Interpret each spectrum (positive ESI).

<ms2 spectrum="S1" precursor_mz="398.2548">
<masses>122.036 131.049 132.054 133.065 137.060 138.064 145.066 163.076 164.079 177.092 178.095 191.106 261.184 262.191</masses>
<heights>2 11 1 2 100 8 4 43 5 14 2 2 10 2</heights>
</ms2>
[M+NH4]+ of C21H32O6; a weak lead is Diacetoxy-6-gingerdiol, CCCCCC(CC(CCc1ccc(O)c(OC)c1)OC(C)=O)OC(C)=O or something close to it. Class: Fatty Acyls. Elutes at 7.1 min.
Possible structures for C21H32O6 [M+NH4]+ (probability): 0.65 Diacetoxy-6-gingerdiol, CCCCCC(CC(CCc1ccc(O)c(OC)c1)OC(C)=O)OC(C)=O; 0.35 not listed
Peak formulas, by exact mass: 177.092: C11H13O2+; 163.076: C10H11O2+; 137.060: C8H9O2+

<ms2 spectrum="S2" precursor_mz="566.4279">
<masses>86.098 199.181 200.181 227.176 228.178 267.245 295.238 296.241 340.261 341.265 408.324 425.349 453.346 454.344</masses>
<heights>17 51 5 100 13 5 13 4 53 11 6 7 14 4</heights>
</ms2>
[M+H]+ of C30H55N5O5; a weak lead is Viscumamide, CCC(C)C1NC(=O)C(CC(C)C)NC(=O)C(C(C)CC)NC(=O)C(CC(C)C)NC(=O)C(CC(C)C)NC1=O or something close to it. Class: Carboxylic acids and derivatives. Elutes at 7.2 min.
Possible structures for C30H55N5O5 [M+H]+ (probability): 0.19 CC(C)CC1NC(=O)C(CC(C)C)NC(=O)C(CC(C)C)NC(=O)C(CC(C)C)NC(=O)C(CC(C)C)NC1=O; 0.13 Viscumamide, CCC(C)C1NC(=O)C(CC(C)C)NC(=O)C(C(C)CC)NC(=O)C(CC(C)C)NC(=O)C(CC(C)C)NC1=O; 0.07 Clavatustide C, CCC(C)C1NC(=O)C(CC(C)C)NC(=O)C(CC(C)C)NC(=O)C(CC(C)C)NC(=O)C(C(C)CC)NC1=O; 0.07 Cyclo-(L-Ile-Leu-Leu-Leu-Leu), CCC(C)C1NC(=O)C(CC(C)C)NC(=O)C(CC(C)C)NC(=O)C(CC(C)C)NC(=O)C(CC(C)C)NC1=O; 0.54 not listed
Peak formulas, by exact mass: 453.346: C24H45N4O4+ (loss of C6H11NO); 425.349: C23H45N4O3+ (loss of C7H11NO2); 408.324: C23H42N3O3+ (loss of C7H14N2O2); 340.261: C18H34N3O3+; 267.245: C16H31N2O+; 227.176: C12H23N2O2+; 199.181: C11H23N2O+; 86.098: C5H12N+

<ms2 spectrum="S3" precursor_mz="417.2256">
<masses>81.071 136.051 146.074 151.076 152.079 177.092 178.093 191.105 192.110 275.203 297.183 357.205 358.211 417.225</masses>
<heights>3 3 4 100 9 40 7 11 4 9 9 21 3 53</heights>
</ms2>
[M+Na]+ of C22H34O6; probably CCCCCC(CC(CCc1ccc(OC)c(OC)c1)OC(C)=O)OC(C)=O or a near isomer. Class: Fatty Acyls. Elutes at 7.5 min.
Possible structures for C22H34O6 [M+Na]+ (probability): 0.72 CCCCCC(CC(CCc1ccc(OC)c(OC)c1)OC(C)=O)OC(C)=O; 0.28 not listed
Peak formulas, by exact mass: 417.225: C22H34NaO6+ precursor; 357.205: C20H30NaO4+ (loss of C2H4O2); 297.183: C18H26NaO2+ (loss of C4H8O4); 275.203: C18H27O2+ (loss of C4H7NaO4); 191.105: C10H16NaO2+; 177.092: C11H13O2+; 151.076: C9H11O2+

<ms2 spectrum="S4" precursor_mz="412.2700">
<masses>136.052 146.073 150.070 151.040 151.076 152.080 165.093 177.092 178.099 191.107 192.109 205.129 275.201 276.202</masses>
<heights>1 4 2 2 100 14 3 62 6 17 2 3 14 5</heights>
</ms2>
[M+NH4]+ of C22H34O6; probably CCCCCC(CC(CCc1ccc(OC)c(OC)c1)OC(C)=O)OC(C)=O or a near isomer. Class: Fatty Acyls. Elutes at 7.5 min.
Possible structures for C22H34O6 [M+NH4]+ (probability): 0.76 CCCCCC(CC(CCc1ccc(OC)c(OC)c1)OC(C)=O)OC(C)=O; 0.24 not listed
Peak formulas, by exact mass: 275.201: C18H27O2+ (loss of C4H11NO4); 191.107: C12H15O2+; 177.092: C11H13O2+; 151.076: C9H11O2+

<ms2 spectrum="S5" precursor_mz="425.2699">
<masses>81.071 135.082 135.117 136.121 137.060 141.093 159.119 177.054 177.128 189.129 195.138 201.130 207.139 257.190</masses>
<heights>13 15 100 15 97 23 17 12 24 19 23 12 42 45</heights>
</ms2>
Likely formula C27H36O4 ([M+H]+, ion C27H37O4+). Elutes at 7.9 min.
Peak formulas, by exact mass: 257.190: C18H25O+ (loss of C9H12O3); 207.139: C13H19O2+; 195.138: C12H19O2+; 189.129: C13H17O+; 177.128: C12H17O+; 177.054: C10H9O3+; 137.060: C8H9O2+; 135.117: C10H15+; 135.082: C9H11O+; 81.071: C6H9+

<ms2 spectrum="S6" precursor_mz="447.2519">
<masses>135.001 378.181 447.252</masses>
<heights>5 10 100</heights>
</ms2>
Likely formula C27H36O4 ([M+Na]+, ion C27H36NaO4+). Another ion of the same compound would help confirm this. Elutes at 7.9 min.
Peak formulas, by exact mass: 447.252: C27H36NaO4+ precursor; 378.181: C22H27NaO4+•

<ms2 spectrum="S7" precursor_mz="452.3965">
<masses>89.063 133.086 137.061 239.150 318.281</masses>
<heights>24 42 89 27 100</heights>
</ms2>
Tentative composition C24H54NO6+. Elutes at 8.6 min.
Possible structures for C24H50O6 [M+NH4]+ (probability): 0.42 CCCCCCCCCCCCCCOCCOCCOCCOCCOCCO; 0.58 not listed
Peak formulas, by exact mass: 239.150: C10H23O6+; 137.061: C8H9O2+

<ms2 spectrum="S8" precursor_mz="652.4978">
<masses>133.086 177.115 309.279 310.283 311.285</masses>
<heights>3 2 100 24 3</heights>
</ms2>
[M+NH4]+ of C34H66O10; a weak lead is CCCCCCCCC=CCCCCCCCC(=O)OCCOCCOCCOCCOCCOCCOCCOCCO or something close to it. Class: Fatty Acyls. Elutes at 9.0 min.
Possible structures for C34H66O10 [M+NH4]+ (probability): 0.60 CCCCCCCCC=CCCCCCCCC(=O)OCCOCCOCCOCCOCCOCCOCCOCCO; 0.40 not listed
Peak formulas, by exact mass: 309.279: C20H37O2+

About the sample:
Source given for the study: food metagenome
Instrument: maXis
Material: Tea_leaf_presweetened_with_sugar
Extract: ethanol
Method: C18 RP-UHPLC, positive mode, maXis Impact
Title: GFOP - Food - Plate8 normalLQ
